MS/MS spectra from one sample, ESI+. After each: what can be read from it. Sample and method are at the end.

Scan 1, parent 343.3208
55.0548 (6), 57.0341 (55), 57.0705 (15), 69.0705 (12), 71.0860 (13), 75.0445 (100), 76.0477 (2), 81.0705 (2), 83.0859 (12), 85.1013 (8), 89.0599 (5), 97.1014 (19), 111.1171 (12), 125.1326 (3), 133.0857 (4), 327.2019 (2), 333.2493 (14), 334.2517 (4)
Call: Tentatively the lipid MG O-18:1 (C21H42O3, [M+H]+). It comes off at 25.4 min.
Peak formulas, by exact mass: 111.1171 C8H15+; 97.1014 C7H13+; 85.1013 C6H13+; 83.0859 C6H11+; 75.0445 C3H7O2+; 71.0860 C5H11+; 69.0705 C5H9+; 57.0705 C4H9+; 57.0341 C3H5O+; 55.0548 C4H7+

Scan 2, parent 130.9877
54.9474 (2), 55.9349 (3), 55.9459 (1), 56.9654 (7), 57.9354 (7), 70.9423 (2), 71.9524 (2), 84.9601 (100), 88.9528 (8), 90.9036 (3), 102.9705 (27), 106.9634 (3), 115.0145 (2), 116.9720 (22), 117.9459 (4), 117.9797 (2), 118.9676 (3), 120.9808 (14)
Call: Likely inorganic or metal-containing ion. It comes off at 25.2 min.

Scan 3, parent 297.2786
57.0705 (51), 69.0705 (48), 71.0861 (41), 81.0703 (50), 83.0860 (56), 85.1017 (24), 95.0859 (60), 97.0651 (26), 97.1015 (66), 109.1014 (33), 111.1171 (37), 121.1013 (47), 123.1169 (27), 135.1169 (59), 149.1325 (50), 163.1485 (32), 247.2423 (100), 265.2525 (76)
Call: C19H37O2+; most likely C19H36O2 as [M+H]+. No structure assigned. Class: Fatty Acyls. It comes off at 26.0 min.
Peak formulas, by exact mass: 265.2525 C18H33O+ loss of CH4O; 247.2423 C18H31+ loss of CH6O2; 163.1485 C12H19+; 149.1325 C11H17+; 135.1169 C10H15+; 123.1169 C9H15+; 121.1013 C9H13+; 111.1171 C8H15+; 109.1014 C8H13+; 97.1015 C7H13+; 97.0651 C6H9O+; 95.0859 C7H11+; 85.1017 C6H13+; 83.0860 C6H11+; 81.0703 C6H9+; 71.0861 C5H11+; 69.0705 C5H9+; 57.0705 C4H9+

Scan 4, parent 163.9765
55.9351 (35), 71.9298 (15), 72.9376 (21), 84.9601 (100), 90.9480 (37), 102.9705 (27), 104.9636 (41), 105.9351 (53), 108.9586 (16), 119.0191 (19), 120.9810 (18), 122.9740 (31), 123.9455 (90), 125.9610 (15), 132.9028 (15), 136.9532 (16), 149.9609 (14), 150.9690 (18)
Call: Likely inorganic or metal-containing ion. It comes off at 25.1 min.

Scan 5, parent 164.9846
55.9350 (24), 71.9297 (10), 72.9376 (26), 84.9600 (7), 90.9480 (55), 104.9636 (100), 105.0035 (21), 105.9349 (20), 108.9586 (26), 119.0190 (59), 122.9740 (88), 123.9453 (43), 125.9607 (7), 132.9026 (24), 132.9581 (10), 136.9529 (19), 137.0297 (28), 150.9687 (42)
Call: Likely inorganic or metal-containing ion. It comes off at 25.1 min.

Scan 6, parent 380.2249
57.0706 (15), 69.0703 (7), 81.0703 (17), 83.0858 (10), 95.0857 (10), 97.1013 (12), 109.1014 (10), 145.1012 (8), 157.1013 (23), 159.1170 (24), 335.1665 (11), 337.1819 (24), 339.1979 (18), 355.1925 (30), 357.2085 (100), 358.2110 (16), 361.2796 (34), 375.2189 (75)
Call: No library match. No formula scored well. Mass differences fit C2H7N to 335.1665. Small ions: 159.1170 C12H15+, 157.1013 C12H13+, 145.1012 C11H13+, 109.1014 C8H13+, 97.1013 C7H13+, 95.0857 C7H11+, 83.0858 C6H11+, 81.0703 C6H9+, 69.0703 C5H9+. It comes off at 25.8 min.

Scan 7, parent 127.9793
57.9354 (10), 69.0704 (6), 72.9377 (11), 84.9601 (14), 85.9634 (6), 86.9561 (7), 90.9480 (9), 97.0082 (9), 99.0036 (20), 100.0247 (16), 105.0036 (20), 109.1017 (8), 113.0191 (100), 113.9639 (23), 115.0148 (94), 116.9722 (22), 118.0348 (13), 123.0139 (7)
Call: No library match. No formula scored well. It comes off at 25.3 min.

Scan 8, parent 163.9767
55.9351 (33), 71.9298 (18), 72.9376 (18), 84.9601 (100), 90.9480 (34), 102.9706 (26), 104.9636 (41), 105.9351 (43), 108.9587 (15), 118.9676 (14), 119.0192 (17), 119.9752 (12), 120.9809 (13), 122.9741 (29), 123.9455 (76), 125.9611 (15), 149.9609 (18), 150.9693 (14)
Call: Likely inorganic or metal-containing ion. It comes off at 25.6 min.

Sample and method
Organism: Pavona decussata
Acquired on: ThermoTM Q-ExactiveTM mass spectrometer
Study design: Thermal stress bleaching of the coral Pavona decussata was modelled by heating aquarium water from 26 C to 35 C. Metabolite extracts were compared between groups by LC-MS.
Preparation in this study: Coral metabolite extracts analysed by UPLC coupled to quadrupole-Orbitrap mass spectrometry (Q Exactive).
Material: coral
Study: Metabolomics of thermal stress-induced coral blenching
